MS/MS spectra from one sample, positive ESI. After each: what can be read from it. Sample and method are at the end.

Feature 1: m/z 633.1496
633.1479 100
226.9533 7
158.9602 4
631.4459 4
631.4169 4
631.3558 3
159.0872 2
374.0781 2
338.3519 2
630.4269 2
Likely siloxane background ion. This scan alone may not settle the call. Elutes at 489 s.

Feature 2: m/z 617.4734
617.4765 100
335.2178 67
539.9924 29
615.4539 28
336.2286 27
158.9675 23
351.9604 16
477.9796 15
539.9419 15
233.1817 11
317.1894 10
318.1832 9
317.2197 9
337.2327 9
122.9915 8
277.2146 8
Best ion formula, uncertain: C36H66NaO6+. This scan alone may not settle the call. Elutes at 498 s.

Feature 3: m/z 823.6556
184.0719 100
640.5992 65
764.5912 59 C43H84NNaO6P+
641.6015 35
639.4911 23
765.5763 22
640.5156 17
226.9532 16
489.2961 12
146.9815 12 C2H5NaO4P+
158.9641 12
135.0038 11
200.9514 9
763.4737 8
200.9273 7
186.0749 7
638.4619 7
289.0061 7
Best ion formula, uncertain: C46H93N2NaO6P+. This scan alone may not settle the call. Elutes at 499 s.

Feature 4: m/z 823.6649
184.0717 100 C5H15NO4P+
640.6011 54 C43H78NO2+
146.9812 51
764.5863 48
641.6094 30
765.6151 29 C46H86O6P+
764.5195 24
226.9503 18
754.5095 14
185.0812 14
218.9198 12
641.5541 11
754.4790 10
764.4446 9
571.4722 8
158.9699 8
286.9687 8
185.0617 8
Likely the lipid SM 43:4;O2 (C48H91N2O6P, [M+H]+). This scan alone may not settle the call. Elutes at 510 s.

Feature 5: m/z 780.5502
184.0725 100
146.9802 23 C2H5NaO4P+
597.4832 13
780.5459 9 C42H80NNaO8P+ precursor
441.2904 7
721.4814 6 C39H71NaO8P+
575.5041 6
185.0783 6
598.4887 5
722.4745 4 C38H70NNaO8P+
721.4321 3
442.2914 2
164.9904 2
465.2404 2
576.5129 2
599.4913 2
125.0005 2
200.9425 2
Best ion formula, uncertain: C42H80NNaO8P+. Likely class: Glycerophospholipids. Elutes at 511 s.

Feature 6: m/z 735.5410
184.0723 100 C5H15NO4P+
200.9500 16
226.9502 16
135.0006 9
216.9158 9
174.9525 6 C3N2O5P+
324.9032 6
124.9913 6
452.2679 6
270.9792 5
113.0740 5
183.9932 5
352.8844 5
482.2545 5
185.0793 5
375.9927 5
732.4941 4
222.9065 4
Tentatively the lipid SM 37:5;O3 (C42H77N2O7P, [M+H-H2O]+). Elutes at 515 s.

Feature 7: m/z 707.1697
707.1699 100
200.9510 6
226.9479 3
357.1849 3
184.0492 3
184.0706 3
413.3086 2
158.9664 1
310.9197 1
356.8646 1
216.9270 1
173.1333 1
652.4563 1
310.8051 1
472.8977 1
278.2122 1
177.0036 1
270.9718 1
Likely siloxane background ion. This scan alone may not settle the call. Elutes at 515 s.

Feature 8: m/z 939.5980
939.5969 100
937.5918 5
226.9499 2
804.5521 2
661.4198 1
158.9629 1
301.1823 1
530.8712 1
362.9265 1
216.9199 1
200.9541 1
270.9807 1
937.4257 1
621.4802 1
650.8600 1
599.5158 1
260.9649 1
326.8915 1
Best ion formula, uncertain: C49H89NaO13P+. This scan alone may not settle the call. Elutes at 517 s.

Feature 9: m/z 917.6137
415.1747 100 C23H27O7+
471.2350 98
527.2944 76 C31H43O7+
581.2430 49
416.1760 32
780.5602 32
472.2518 29
146.9798 24
563.2258 23 C32H35O9+
528.2975 23
721.4875 20 C41H69O10+
259.1681 20 C17H23O2+
200.9521 20
781.5480 18 C55H73O3+
219.1756 17 C15H23O+
597.4798 15
637.2957 15 C36H45O10+
619.2650 13
[M+H]+ of C56H84O10; best candidate, uncertain: CC(C)(C)c1cc(CCC(=O)OCC(CO)(COC(=O)CCc2cc(C(C)(C)C)c(O)c(C(C)(C)C)c2)COC(=O)CCc2cc(C(C)(C)C)c(O)c(C(C)(C)C)c2)cc(C(C)(C)C)c1O. This scan alone may not settle the call. Elutes at 518 s.
Ranked candidates for C56H84O10 [M+H]+: CC(C)(C)c1cc(CCC(=O)OCC(CO)(COC(=O)CCc2cc(C(C)(C)C)c(O)c(C(C)(C)C)c2)COC(=O)CCc2cc(C(C)(C)C)c(O)c(C(C)(C)C)c2)cc(C(C)(C)C)c1O, p=68% | not listed, p=32%

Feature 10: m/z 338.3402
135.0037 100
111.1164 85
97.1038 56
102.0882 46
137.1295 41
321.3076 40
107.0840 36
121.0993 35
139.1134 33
Best ion formula, uncertain: C22H44NO+. Some main peaks are unassigned, so the spectrum may be mixed. Elutes at 526 s.

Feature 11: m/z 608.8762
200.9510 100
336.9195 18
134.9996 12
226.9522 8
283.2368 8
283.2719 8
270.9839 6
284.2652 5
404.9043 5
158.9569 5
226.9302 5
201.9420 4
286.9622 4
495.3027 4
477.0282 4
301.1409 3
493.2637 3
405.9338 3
Likely inorganic or metal-containing ion. Elutes at 526 s.

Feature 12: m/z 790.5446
184.0712 100
226.9524 24
185.0733 14
164.0094 13 C4H7NO4P+
200.9526 13
216.9211 10
184.0372 10
649.5192 10 C43H69O4+
158.9663 8
226.9225 7
242.9407 6
244.9805 6
310.9311 5
455.3260 5 C26H48O4P+
650.4866 4 C38H69NO5P+
650.5366 4
326.9100 4
135.0052 4
Ion formula C45H77NO8P+; adduct and structure open. Likely class: Glycerophospholipids. This scan alone may not settle the call. Elutes at 531 s.

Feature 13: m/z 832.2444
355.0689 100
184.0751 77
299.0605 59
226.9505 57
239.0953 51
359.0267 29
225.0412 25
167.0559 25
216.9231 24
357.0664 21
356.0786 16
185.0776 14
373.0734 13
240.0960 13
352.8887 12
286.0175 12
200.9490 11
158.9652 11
Likely siloxane background ion. This scan alone may not settle the call. Elutes at 538 s.

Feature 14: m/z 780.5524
184.0710 100
146.9801 97
597.4841 63
780.5511 34 C44H79NO8P+ precursor
598.4915 32
226.9505 30
200.9502 26
575.5037 25 C37H67O4+
721.4831 24 C41H70O8P+
722.4891 19
778.1559 14
576.5088 13
599.4740 12
777.1471 12
336.9223 12
216.9177 11
158.9620 9
598.4409 9
Tentatively the lipid PC 36:5 (C44H78NO8P, [M+H]+). Elutes at 542 s.

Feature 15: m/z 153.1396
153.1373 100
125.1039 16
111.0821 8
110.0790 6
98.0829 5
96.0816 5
Best ion formula, uncertain: C9H17N2+. Elutes at 542 s.

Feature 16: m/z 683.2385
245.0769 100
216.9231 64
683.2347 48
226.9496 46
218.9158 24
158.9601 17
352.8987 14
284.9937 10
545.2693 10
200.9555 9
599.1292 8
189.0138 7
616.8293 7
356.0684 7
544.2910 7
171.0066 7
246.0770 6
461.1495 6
Likely siloxane background ion. This scan alone may not settle the call. Elutes at 550 s.

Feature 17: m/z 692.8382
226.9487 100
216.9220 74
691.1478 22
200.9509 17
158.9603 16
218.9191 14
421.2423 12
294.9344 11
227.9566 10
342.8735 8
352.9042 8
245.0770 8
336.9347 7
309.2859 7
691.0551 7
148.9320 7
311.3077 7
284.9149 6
Likely inorganic or metal-containing ion. Elutes at 551 s.

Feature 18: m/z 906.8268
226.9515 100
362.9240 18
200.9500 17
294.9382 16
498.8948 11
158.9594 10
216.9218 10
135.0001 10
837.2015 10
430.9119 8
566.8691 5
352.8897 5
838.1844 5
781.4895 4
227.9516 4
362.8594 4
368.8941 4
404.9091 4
Likely salt cluster ion: C13H13O26Na14+. This scan alone may not settle the call. Elutes at 551 s.

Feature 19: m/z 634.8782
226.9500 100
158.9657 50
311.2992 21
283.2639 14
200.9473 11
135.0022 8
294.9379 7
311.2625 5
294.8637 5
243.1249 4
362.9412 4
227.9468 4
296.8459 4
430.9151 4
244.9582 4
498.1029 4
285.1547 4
Likely inorganic or metal-containing ion. Elutes at 552 s.

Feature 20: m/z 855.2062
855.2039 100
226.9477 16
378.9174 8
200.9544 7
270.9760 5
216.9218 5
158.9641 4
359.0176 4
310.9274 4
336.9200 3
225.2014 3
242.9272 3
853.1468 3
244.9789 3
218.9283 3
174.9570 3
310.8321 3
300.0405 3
Best ion formula, uncertain: C42H40NaO18+. This scan alone may not settle the call. Elutes at 560 s.

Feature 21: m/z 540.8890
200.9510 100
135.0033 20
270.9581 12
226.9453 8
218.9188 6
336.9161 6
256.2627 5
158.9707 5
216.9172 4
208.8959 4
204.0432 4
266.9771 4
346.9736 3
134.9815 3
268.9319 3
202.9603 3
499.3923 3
Likely inorganic or metal-containing ion. Elutes at 560 s.

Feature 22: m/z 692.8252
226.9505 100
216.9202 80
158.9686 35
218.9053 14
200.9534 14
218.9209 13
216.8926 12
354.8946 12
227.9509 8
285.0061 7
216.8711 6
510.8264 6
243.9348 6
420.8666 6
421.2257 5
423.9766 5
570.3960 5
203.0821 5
Likely inorganic or metal-containing ion. Elutes at 562 s.

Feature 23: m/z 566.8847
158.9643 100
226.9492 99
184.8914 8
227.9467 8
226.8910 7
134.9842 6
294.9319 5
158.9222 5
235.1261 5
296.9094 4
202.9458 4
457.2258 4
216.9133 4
Likely salt cluster ion: C8O8F12Na5+. Elutes at 563 s.

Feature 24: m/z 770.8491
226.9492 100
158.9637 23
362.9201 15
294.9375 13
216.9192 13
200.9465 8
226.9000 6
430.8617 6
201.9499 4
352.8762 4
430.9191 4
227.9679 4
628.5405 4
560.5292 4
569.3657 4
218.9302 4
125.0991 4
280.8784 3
Likely salt cluster ion: C11H7O18F6Na10+. Elutes at 564 s.

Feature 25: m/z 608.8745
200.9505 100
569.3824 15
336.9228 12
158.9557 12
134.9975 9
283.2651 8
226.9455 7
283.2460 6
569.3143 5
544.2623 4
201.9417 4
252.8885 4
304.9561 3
Likely inorganic or metal-containing ion. Elutes at 565 s.

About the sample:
Source given for the study: animalia
Instrument: maXis
Preparation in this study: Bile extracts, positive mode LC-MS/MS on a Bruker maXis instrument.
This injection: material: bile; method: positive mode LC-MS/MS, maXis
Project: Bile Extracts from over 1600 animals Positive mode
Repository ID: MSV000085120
